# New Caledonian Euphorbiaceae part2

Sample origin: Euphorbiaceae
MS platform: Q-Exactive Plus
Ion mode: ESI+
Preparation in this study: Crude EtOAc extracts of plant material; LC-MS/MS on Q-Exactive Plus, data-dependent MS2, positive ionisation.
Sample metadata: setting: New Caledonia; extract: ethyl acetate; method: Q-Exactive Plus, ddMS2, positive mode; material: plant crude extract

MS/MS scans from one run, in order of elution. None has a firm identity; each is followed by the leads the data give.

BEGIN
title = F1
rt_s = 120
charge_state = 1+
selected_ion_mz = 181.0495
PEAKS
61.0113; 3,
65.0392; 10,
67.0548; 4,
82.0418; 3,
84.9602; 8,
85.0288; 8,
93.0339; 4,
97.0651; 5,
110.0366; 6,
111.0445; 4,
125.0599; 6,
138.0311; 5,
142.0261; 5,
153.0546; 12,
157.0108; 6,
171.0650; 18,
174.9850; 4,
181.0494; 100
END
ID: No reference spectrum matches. No formula scored well. Small ions: 153.0546 C8H9O3+, 125.0599 C7H9O2+, 111.0445 C6H7O2+, 97.0651 C6H9O+, 93.0339 C6H5O+, 85.0288 C4H5O2+, 67.0548 C5H7+, 65.0392 C5H5+.

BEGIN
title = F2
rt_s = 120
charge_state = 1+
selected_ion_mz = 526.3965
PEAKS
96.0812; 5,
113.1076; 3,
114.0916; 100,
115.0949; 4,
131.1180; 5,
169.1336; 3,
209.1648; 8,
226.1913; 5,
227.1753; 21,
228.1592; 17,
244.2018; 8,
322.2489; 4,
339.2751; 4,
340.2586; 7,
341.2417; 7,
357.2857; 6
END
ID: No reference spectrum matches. No formula scored well. Small ions: 114.0916 C6H12NO+.

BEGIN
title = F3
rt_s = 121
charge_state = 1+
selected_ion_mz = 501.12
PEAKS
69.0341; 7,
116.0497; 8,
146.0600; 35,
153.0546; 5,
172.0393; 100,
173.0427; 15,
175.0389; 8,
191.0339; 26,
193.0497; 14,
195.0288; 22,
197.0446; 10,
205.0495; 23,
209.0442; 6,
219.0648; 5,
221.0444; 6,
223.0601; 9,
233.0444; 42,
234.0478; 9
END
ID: Likely calcium adduct ion: CaC16H31NO12S+. (p = 0.50)

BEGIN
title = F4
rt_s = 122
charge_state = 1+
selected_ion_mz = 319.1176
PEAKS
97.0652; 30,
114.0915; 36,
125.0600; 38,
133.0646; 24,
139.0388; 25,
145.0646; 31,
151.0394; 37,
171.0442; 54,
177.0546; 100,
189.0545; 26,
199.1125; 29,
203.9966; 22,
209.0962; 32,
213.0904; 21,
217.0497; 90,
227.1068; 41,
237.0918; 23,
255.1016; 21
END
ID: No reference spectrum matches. No formula scored well. Small ions: 145.0646 C10H9O+, 139.0388 C7H7O3+, 133.0646 C9H9O+, 125.0600 C7H9O2+, 114.0915 C6H12NO+, 97.0652 C6H9O+.

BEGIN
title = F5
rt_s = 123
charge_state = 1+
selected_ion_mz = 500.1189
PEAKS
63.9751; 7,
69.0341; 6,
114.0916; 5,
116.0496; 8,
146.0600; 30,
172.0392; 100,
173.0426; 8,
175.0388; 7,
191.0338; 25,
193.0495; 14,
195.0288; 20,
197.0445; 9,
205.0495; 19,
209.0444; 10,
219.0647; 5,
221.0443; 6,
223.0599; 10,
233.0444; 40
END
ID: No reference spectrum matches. No formula scored well. Small ions: 116.0496 C8H6N+, 69.0341 C4H5O+.

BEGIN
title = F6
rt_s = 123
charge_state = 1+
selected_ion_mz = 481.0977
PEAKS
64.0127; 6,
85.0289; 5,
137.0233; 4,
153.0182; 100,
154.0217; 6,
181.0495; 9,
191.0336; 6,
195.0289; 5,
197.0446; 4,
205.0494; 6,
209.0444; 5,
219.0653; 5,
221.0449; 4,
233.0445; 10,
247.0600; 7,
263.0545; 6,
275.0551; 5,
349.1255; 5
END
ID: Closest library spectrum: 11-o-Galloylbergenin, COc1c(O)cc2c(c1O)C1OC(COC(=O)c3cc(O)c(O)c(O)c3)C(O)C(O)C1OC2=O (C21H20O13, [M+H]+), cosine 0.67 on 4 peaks; too weak to name it. No formula scored well.

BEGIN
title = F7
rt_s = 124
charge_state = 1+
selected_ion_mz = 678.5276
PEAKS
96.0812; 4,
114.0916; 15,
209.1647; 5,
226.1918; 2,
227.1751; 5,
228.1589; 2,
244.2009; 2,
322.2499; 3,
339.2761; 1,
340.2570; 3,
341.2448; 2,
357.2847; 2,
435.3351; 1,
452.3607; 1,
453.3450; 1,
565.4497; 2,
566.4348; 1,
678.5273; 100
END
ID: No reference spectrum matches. No formula scored well. Small ions: 114.0916 C6H12NO+, 96.0812 C6H10N+.

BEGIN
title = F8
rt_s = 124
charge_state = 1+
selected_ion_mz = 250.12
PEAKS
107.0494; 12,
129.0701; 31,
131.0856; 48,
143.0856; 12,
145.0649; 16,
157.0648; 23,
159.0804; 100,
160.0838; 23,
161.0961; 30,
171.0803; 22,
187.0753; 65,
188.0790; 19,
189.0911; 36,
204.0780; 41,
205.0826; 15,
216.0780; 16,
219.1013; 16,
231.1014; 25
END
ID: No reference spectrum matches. No formula scored well. Small ions: 171.0803 C12H11O+, 143.0856 C11H11+, 131.0856 C10H11+, 129.0701 C10H9+, 107.0494 C7H7O+.

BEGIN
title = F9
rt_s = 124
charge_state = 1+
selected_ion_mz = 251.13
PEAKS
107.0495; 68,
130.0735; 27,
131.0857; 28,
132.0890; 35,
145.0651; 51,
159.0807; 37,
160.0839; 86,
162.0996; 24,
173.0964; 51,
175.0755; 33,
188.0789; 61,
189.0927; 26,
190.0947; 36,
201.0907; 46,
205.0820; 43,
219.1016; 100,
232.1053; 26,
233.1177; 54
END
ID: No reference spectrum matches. No formula scored well. Small ions: 131.0857 C10H11+, 107.0495 C7H7O+.

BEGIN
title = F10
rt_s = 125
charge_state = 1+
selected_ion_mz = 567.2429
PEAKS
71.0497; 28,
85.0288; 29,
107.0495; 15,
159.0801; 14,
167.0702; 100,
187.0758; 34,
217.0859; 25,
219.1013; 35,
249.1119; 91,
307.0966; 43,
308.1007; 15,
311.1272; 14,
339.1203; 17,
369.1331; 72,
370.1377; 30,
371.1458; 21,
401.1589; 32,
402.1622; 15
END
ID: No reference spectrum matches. No formula scored well. Small ions: 107.0495 C7H7O+, 85.0288 C4H5O2+, 71.0497 C4H7O+.

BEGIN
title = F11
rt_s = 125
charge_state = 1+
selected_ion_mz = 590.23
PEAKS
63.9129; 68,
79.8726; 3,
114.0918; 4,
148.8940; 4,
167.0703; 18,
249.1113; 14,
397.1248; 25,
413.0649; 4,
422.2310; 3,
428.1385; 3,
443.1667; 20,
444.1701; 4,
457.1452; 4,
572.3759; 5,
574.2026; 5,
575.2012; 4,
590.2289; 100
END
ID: Ion formula probably C28H38NaO12+. What was isolated is the M+1 isotope of that ion.

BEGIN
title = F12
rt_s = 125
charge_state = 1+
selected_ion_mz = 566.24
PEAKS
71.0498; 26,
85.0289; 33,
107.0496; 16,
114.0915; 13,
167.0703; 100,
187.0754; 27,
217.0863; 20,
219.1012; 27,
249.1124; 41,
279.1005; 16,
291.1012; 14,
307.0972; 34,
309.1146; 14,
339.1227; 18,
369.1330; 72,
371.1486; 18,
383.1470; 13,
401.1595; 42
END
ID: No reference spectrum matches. No formula scored well. Small ions: 114.0915 C6H12NO+, 107.0496 C7H7O+, 85.0289 C4H5O2+.

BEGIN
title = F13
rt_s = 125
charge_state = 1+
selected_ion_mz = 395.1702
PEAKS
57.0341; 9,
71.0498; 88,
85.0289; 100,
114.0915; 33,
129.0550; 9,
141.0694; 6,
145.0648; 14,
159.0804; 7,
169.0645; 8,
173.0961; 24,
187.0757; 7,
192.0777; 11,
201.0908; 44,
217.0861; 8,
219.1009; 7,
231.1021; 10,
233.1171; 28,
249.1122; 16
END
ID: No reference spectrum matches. No formula scored well. Small ions: 129.0550 C6H9O3+, 114.0915 C6H12NO+, 85.0289 C4H5O2+, 71.0498 C4H7O+, 57.0341 C3H5O+.

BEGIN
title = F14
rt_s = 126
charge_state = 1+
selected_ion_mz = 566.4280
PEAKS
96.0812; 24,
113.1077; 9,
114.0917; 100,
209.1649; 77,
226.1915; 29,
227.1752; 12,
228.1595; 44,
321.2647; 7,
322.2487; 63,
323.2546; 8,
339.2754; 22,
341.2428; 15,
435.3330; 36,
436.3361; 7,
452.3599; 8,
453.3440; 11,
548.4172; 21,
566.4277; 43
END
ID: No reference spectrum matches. No formula scored well. Small ions: 114.0917 C6H12NO+, 113.1077 C6H13N2+, 96.0812 C6H10N+.

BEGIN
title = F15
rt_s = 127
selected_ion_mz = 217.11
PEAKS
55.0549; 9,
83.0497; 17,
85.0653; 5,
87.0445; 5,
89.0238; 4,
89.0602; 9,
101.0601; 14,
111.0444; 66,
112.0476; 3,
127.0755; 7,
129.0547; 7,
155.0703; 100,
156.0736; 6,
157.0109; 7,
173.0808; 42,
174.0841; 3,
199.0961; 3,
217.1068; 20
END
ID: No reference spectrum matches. No formula scored well. Small ions: 83.0497 C5H7O+.

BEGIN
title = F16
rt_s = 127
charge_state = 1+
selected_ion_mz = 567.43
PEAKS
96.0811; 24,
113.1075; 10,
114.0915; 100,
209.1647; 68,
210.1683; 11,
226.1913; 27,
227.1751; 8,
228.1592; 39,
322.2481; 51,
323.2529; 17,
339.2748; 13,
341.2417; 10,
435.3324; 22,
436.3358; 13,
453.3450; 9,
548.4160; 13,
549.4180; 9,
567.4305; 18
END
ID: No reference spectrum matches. No formula scored well. Small ions: 114.0915 C6H12NO+, 113.1075 C6H13N2+, 96.0811 C6H10N+.

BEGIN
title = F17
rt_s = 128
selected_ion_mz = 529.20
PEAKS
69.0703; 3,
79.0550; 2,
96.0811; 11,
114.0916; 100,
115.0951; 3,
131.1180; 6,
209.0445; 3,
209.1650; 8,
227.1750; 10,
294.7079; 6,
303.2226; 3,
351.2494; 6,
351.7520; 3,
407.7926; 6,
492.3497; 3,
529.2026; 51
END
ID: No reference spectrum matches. No formula scored well. Small ions: 131.1180 C6H15N2O+, 114.0916 C6H12NO+, 96.0811 C6H10N+.

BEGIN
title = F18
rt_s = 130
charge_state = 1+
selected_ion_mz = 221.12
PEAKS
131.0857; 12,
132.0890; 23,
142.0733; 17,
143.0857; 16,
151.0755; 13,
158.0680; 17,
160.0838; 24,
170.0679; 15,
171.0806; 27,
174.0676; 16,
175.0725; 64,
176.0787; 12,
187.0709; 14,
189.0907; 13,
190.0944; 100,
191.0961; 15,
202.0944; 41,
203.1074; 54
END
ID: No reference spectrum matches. No formula scored well.

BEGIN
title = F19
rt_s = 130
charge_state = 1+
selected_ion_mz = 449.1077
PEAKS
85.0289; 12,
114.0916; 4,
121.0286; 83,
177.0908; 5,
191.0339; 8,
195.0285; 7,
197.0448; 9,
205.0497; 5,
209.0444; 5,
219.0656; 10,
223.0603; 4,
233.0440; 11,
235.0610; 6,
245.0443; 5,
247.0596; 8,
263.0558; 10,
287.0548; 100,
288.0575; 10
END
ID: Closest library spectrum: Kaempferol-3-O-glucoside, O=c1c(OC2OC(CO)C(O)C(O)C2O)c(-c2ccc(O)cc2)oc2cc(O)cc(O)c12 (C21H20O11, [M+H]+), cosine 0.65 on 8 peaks; too weak to name it. No formula scored well. Small ions: 85.0289 C4H5O2+.

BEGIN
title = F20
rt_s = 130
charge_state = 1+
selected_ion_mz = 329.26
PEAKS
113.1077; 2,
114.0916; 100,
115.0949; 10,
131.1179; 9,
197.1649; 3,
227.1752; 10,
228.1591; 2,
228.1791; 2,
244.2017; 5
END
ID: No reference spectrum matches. No formula scored well. Small ions: 131.1179 C6H15N2O+, 114.0916 C6H12NO+.

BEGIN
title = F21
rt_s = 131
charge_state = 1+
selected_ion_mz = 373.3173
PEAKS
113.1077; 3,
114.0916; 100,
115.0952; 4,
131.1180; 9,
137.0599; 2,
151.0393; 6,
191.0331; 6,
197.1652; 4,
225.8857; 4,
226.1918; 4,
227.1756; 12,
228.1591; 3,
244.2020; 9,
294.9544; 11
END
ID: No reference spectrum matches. No formula scored well. Small ions: 131.1180 C6H15N2O+, 114.0916 C6H12NO+.

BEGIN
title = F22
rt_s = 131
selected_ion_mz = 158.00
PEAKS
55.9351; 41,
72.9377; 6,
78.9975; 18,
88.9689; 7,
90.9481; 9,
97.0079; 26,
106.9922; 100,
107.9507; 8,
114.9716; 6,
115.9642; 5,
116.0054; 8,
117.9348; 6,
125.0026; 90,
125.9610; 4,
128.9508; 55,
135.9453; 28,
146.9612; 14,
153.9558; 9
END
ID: Likely inorganic or metal-containing ion. (p = 0.80)

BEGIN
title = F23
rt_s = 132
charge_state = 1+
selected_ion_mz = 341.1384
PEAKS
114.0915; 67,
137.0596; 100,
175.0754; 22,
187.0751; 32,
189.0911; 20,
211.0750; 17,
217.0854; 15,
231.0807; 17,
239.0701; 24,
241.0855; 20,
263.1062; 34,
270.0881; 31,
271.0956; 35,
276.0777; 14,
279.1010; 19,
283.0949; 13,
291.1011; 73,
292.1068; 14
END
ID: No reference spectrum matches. No formula scored well. Small ions: 114.0915 C6H12NO+.

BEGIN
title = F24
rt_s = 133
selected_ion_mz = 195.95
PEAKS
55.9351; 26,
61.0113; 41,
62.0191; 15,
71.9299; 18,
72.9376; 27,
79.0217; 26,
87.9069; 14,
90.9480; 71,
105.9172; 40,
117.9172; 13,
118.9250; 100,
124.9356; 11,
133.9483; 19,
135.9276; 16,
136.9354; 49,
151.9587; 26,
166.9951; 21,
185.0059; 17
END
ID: Likely inorganic or metal-containing ion. (p = 0.80)

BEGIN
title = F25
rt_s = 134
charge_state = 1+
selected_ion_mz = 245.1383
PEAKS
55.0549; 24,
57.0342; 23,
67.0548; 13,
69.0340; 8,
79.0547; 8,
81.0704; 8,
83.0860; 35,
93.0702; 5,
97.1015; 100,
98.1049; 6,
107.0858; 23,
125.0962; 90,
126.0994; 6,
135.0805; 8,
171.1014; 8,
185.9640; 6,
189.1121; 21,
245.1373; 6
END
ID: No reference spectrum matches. No formula scored well. Small ions: 171.1014 C9H15O3+, 125.0962 C8H13O+, 107.0858 C8H11+, 97.1015 C7H13+, 93.0702 C7H9+, 83.0860 C6H11+, 81.0704 C6H9+, 79.0547 C6H7+, 69.0340 C4H5O+, 67.0548 C5H7+.
